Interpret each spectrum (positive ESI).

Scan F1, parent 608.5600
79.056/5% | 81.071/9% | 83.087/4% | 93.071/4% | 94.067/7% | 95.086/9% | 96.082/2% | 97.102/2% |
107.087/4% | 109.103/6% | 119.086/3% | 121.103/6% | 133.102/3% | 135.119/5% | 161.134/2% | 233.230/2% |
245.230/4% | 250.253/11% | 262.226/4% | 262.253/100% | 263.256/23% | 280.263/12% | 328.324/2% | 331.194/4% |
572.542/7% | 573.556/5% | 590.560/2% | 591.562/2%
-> By mass alone: 95.086 C7H11+, 81.071 C6H9+. No confident formula. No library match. RT 6.5 min.

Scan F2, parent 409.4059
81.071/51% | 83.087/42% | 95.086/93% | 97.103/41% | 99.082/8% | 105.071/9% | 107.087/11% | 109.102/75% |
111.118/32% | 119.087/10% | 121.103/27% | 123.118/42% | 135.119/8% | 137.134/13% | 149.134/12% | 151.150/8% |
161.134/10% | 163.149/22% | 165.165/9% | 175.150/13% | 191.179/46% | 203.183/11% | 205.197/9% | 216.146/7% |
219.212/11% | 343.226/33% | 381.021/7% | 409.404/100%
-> By mass alone: 165.165 C12H21+, 163.149 C12H19+, 137.134 C10H17+, 109.102 C8H13+, 107.087 C8H11+, 99.082 C6H11O+, 95.086 C7H11+, 81.071 C6H9+. Candidate ion formulas, none certain: C27H53O2+, score 0.39. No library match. RT 6.5 min.

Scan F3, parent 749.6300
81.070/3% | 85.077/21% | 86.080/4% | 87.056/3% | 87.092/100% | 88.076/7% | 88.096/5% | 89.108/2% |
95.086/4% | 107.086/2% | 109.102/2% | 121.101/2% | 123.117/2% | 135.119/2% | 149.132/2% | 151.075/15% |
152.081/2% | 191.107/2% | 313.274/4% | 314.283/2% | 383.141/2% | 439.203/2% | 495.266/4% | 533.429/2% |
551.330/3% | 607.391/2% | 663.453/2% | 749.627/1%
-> By mass alone: 88.076 C4H10NO+, 87.092 C4H11N2+, 85.077 C4H9N2+. No confident formula. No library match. RT 6.0 min.

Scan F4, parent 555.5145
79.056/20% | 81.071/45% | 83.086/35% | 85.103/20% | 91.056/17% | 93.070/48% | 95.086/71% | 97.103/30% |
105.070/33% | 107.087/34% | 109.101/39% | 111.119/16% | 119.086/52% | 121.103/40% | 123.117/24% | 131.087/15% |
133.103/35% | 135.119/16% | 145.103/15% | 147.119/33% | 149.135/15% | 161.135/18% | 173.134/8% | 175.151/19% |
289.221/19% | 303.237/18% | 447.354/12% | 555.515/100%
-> By mass alone: 173.134 C13H17+, 123.117 C9H15+, 119.086 C9H11+, 109.101 C8H13+, 105.070 C8H9+, 95.086 C7H11+, 93.070 C7H9+, 83.086 C6H11+. Candidate ion formulas, none certain: C38H67O2+, score 0.28. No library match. RT 6.7 min.

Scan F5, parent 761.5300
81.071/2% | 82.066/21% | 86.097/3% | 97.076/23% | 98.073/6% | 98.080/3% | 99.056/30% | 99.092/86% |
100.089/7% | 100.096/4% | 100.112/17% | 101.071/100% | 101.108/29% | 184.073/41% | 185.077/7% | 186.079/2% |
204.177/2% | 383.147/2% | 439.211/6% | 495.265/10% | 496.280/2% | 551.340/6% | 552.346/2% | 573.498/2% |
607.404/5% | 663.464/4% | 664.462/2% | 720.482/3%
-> By mass alone: 101.108 C5H13N2+, 101.071 C4H9N2O+, 100.112 C6H14N+, 99.092 C5H11N2+, 99.056 C4H7N2O+, 97.076 C5H9N2+, 82.066 C5H8N+. No confident formula. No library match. RT 6.0 min.

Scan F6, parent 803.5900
81.071/8% "C6H9+" | 85.077/4% "C4H9N2+" | 109.102/5% "C8H13+" | 110.911/4% | 184.076/8% "C12H10NO+" | 228.197/5% "C13H26NO2+" | 263.260/5% | 326.801/4% |
483.234/4% | 549.162/5% | 573.492/6% "C37H65O4+" | 803.594/100% "C43H84N2O9P+ precursor"
-> Tentative composition C43H84N2O9P+. RT 6.5 min.

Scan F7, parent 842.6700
81.071/29% "C6H9+" | 83.087/18% | 91.056/8% "C7H7+" | 93.071/7% "C7H9+" | 95.087/30% "C7H11+" | 97.102/7% "C7H13+" | 105.071/8% "C8H9+" | 107.087/8% "C8H11+" |
109.103/22% | 119.086/12% "C9H11+" | 121.102/8% "C9H13+" | 133.103/18% | 180.126/7% | 181.146/11% | 182.192/9% | 262.253/90% |
263.238/9% "C18H31O+" | 263.262/15% | 280.263/65% | 298.275/30% "C18H36NO2+" | 644.610/21% "C43H80O3+•" | 645.610/9% | 662.608/100% "C42H80NO4+ loss of C6H12O6" | 663.610/59% "C46H79O2+ loss of C2H13NO8" |
664.626/50% "C42H82NO4+ loss of C6H10O6" | 680.631/26% | 681.623/14% "C46H81O3+ loss of C2H11NO7" | 682.645/20%
-> Likely the lipid HexCer 42:2;O4 (C48H91NO10, [M+H]+). Confidence 0.75. RT 5.9 min.

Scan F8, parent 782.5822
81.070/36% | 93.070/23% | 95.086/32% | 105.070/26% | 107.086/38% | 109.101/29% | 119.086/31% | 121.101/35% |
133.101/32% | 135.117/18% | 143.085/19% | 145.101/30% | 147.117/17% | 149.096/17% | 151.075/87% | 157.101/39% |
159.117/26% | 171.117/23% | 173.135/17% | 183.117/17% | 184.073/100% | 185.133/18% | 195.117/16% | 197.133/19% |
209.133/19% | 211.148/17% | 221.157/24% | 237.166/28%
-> By mass alone: 159.117 C12H15+, 157.101 C12H13+, 147.117 C11H15+, 145.101 C11H13+, 143.085 C11H11+, 135.117 C10H15+, 133.101 C10H13+, 121.101 C9H13+, 119.086 C9H11+, 109.101 C8H13+, 107.086 C8H11+, 105.070 C8H9+, 95.086 C7H11+, 93.070 C7H9+, 81.070 C6H9+. No confident formula. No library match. RT 6.1 min.

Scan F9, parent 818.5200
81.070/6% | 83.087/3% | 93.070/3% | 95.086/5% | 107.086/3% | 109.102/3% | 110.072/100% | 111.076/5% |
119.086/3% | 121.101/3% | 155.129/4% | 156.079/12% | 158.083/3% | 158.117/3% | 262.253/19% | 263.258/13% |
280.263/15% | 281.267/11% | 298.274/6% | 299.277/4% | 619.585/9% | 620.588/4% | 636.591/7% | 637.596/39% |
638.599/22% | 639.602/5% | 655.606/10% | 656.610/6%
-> By mass alone: 110.072 C5H8N3+, 95.086 C7H11+, 81.070 C6H9+. Commonly read as 110.072 (histidine immonium), though other structures fit. No confident formula. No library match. RT 6.1 min.

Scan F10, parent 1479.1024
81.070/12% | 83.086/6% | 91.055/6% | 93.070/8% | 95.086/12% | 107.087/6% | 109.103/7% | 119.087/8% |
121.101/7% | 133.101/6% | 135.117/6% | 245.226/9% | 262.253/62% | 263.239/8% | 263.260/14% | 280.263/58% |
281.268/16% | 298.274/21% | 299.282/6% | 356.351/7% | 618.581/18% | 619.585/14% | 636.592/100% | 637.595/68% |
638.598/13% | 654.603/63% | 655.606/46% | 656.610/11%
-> By mass alone: 135.117 C10H15+, 133.101 C10H13+, 121.101 C9H13+, 95.086 C7H11+, 93.070 C7H9+, 91.055 C7H7+, 83.086 C6H11+, 81.070 C6H9+. No confident formula. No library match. RT 6.0 min.

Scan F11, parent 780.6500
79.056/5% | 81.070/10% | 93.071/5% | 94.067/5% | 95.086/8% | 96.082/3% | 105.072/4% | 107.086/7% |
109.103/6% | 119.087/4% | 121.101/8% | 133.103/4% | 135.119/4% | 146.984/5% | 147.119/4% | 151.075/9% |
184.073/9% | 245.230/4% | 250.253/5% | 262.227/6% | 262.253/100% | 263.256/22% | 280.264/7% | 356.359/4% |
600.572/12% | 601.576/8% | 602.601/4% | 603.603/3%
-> By mass alone: 121.101 C9H13+, 107.086 C8H11+, 95.086 C7H11+, 81.070 C6H9+. No confident formula. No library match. RT 6.4 min.

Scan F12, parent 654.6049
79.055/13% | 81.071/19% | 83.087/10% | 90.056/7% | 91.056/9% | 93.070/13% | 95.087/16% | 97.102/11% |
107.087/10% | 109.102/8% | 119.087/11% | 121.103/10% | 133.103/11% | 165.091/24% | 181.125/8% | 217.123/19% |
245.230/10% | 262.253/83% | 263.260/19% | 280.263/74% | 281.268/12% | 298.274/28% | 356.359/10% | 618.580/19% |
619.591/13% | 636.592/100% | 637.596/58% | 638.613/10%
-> By mass alone: 109.102 C8H13+, 97.102 C7H13+, 93.070 C7H9+, 79.055 C6H7+. No confident formula. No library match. RT 6.0 min.

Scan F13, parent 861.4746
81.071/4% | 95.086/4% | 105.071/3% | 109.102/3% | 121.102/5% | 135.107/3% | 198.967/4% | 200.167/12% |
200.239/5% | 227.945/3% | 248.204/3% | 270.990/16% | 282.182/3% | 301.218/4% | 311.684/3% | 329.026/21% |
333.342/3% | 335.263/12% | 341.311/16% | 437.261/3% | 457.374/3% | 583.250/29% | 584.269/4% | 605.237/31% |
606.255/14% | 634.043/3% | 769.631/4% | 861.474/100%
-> By mass alone: 121.102 C9H13+, 109.102 C8H13+, 95.086 C7H11+. No confident formula. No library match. RT 6.4 min.

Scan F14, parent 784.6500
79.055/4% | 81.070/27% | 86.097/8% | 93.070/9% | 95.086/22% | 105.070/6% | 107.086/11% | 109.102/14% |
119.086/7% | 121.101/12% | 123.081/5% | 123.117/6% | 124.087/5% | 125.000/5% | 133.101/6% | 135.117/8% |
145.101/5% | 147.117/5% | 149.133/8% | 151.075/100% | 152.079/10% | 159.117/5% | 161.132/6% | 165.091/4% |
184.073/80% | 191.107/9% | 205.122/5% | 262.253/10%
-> By mass alone: 149.133 C11H17+, 135.117 C10H15+, 133.101 C10H13+, 123.117 C9H15+, 121.101 C9H13+, 119.086 C9H11+, 109.102 C8H13+, 107.086 C8H11+, 105.070 C8H9+, 95.086 C7H11+, 93.070 C7H9+, 86.097 C5H12N+, 81.070 C6H9+. No confident formula. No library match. RT 6.1 min.

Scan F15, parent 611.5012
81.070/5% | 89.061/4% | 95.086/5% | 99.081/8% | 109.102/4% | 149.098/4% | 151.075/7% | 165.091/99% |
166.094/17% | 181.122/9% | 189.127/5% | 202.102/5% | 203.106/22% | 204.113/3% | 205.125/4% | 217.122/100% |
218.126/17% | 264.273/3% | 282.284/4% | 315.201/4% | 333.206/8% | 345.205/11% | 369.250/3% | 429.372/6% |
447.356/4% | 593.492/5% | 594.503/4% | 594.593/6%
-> By mass alone: 99.081 C6H11O+, 95.086 C7H11+. No confident formula. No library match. RT 5.9 min.

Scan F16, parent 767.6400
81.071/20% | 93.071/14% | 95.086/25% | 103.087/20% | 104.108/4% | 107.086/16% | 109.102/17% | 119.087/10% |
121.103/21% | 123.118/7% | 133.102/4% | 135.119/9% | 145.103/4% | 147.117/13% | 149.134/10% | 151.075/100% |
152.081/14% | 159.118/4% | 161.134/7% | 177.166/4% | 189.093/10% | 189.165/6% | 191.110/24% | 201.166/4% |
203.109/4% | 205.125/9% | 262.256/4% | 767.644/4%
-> By mass alone: 161.134 C12H17+, 147.117 C11H15+, 123.118 C9H15+, 109.102 C8H13+, 107.086 C8H11+, 103.087 C4H11N2O+, 95.086 C7H11+, 81.071 C6H9+. No confident formula. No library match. RT 6.0 min.

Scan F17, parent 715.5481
81.071/2% "C6H9+" | 83.087/2% "C6H11+" | 95.087/2% "C7H11+" | 97.102/1% "C7H13+" | 109.103/2% "C8H13+" | 230.794/2% | 242.060/1% | 328.314/1% |
371.255/14% | 372.266/6% "C22H37NaO3+•" | 383.034/2% | 427.280/9% | 459.309/12% "C26H44NaO5+" | 460.317/2% | 497.289/8% | 678.409/1% |
683.294/1% | 683.523/22% "C41H72NaO6+ loss of CH4O" | 684.524/10% | 685.544/2% "C41H74NaO6+ loss of CH2O" | 692.167/2% | 715.548/100% "C42H76NaO7+ precursor"
-> Tentative composition C42H76NaO7+. Confidence 0.60. RT 6.7 min.

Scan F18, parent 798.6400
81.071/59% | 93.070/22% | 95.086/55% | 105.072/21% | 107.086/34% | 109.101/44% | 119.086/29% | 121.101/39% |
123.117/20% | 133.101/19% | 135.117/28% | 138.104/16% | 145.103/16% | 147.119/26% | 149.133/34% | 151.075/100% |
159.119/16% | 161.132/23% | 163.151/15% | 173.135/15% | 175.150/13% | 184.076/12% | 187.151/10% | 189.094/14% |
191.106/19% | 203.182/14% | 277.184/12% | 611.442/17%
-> By mass alone: 161.132 C12H17+, 149.133 C11H17+, 135.117 C10H15+, 133.101 C10H13+, 123.117 C9H15+, 121.101 C9H13+, 119.086 C9H11+, 109.101 C8H13+, 107.086 C8H11+, 95.086 C7H11+, 93.070 C7H9+, 81.071 C6H9+. No confident formula. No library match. RT 5.9 min.

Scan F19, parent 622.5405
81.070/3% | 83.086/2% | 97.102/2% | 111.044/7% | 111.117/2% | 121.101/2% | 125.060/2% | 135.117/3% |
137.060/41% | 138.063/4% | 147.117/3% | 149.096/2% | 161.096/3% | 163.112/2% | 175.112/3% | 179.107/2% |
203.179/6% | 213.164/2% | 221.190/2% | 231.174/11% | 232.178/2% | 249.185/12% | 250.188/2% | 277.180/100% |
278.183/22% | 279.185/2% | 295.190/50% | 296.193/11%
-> Tentative composition C38H72NO5+. This scan alone may not settle the call. RT 6.1 min.

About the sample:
Source: Zea mays
MS platform: Q-Exactive
Sample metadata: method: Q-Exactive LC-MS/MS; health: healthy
Title: 3D-Maize I
Keywords: Maize, Metabolomics, LC-MS/MS
